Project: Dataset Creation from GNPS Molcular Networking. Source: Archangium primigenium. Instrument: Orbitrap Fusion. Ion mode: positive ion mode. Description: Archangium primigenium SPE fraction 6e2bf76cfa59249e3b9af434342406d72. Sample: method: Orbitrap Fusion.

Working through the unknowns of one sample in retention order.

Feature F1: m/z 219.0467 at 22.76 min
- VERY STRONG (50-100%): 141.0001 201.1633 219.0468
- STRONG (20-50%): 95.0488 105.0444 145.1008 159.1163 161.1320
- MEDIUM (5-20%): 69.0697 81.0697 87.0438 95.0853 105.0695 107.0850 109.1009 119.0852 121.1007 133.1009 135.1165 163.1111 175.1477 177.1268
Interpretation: C12H10O2S, seen as [M+H]+; assigned to Diphenylsulfone, O=S(=O)(c1ccccc1)c1ccccc1.

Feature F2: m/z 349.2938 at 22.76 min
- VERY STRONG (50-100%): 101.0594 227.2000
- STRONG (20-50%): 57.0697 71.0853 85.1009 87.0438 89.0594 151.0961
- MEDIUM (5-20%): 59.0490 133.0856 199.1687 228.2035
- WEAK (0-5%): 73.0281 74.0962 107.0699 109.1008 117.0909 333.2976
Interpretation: Best ion formula, uncertain: C19H41O5+. Likely class: Organooxygen compounds.
Peaks:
m/z 151.0961 C6H15O4+
m/z 101.0594 C5H9O2+
m/z 87.0438 C4H7O2+
m/z 85.1009 C6H13+
m/z 71.0853 C5H11+
m/z 59.0490 C3H7O+
m/z 57.0697 C4H9+

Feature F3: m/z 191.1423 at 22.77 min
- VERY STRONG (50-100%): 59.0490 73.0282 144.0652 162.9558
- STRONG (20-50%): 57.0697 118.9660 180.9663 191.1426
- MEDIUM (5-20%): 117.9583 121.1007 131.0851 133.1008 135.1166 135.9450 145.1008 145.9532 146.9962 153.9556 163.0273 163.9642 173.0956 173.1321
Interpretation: Best ion formula, uncertain: C13H19O+. Some main peaks are unassigned, so the spectrum may be mixed.

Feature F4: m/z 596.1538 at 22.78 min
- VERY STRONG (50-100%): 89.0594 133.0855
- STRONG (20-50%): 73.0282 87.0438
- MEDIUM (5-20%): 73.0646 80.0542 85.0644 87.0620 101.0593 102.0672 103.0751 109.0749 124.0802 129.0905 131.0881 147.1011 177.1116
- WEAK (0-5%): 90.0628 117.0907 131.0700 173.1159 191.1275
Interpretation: Formula candidates: C33H26NO10+, score 0.21. Low-mass fragments fit 147.1011 C7H15O3+, 129.0905 C7H13O2+, 103.0751 C5H11O2+, 101.0593 C5H9O2+, 89.0594 C4H9O2+, 87.0438 C4H7O2+, 85.0644 C5H9O+, 73.0646 C4H9O+, 73.0282 C3H5O2+. Commonly read as 89.0594 (polyethylene glycol unit), though other structures fit.

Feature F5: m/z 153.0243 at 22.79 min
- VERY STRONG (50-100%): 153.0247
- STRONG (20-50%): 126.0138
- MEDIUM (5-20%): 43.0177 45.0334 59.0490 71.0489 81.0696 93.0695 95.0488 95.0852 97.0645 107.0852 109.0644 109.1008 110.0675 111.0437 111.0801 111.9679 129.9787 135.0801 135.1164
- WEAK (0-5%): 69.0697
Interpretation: Neutral losses: HCN to 126.0138.

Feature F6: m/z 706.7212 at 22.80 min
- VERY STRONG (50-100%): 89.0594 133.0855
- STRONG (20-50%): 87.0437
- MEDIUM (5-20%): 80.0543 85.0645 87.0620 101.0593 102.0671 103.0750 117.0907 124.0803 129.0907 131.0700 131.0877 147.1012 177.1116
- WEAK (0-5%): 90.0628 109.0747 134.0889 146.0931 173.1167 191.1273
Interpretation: Low-mass fragments fit 147.1012 C7H15O3+, 131.0700 C6H11O3+, 129.0907 C7H13O2+, 117.0907 C6H13O2+, 103.0750 C5H11O2+, 101.0593 C5H9O2+, 89.0594 C4H9O2+, 87.0437 C4H7O2+, 85.0645 C5H9O+. Commonly read as 89.0594 (polyethylene glycol unit), though other structures fit.

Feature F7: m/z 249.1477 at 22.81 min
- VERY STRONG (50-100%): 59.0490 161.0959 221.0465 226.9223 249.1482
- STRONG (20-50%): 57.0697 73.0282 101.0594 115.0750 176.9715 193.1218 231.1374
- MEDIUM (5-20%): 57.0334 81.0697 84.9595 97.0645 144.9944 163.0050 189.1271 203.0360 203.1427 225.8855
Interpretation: C15H21O3+; most likely C15H20O3 as [M+H]+. No structure assigned.
Peaks:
m/z 249.1482 C15H21O3+ precursor
m/z 231.1374 C15H19O2+ (H2O lost)
m/z 203.1427 C14H19O+ (CH2O2 lost)
m/z 193.1218 C12H17O2+ (C3H4O lost)
m/z 189.1271 C13H17O+ (C2H4O2 lost)
m/z 161.0959 C11H13O+ (C4H8O2 lost)
m/z 115.0750 C6H11O2+
m/z 101.0594 C5H9O2+
m/z 97.0645 C6H9O+
m/z 81.0697 C6H9+
m/z 73.0282 C3H5O2+
m/z 59.0490 C3H7O+
m/z 57.0697 C4H9+
m/z 57.0334 C3H5O+

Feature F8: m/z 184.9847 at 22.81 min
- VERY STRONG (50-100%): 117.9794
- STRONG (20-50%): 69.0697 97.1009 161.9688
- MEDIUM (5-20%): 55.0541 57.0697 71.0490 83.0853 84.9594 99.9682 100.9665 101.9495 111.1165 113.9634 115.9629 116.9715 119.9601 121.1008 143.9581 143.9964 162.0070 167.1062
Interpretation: Likely inorganic or metal-containing ion. A better scan would help confirm this.
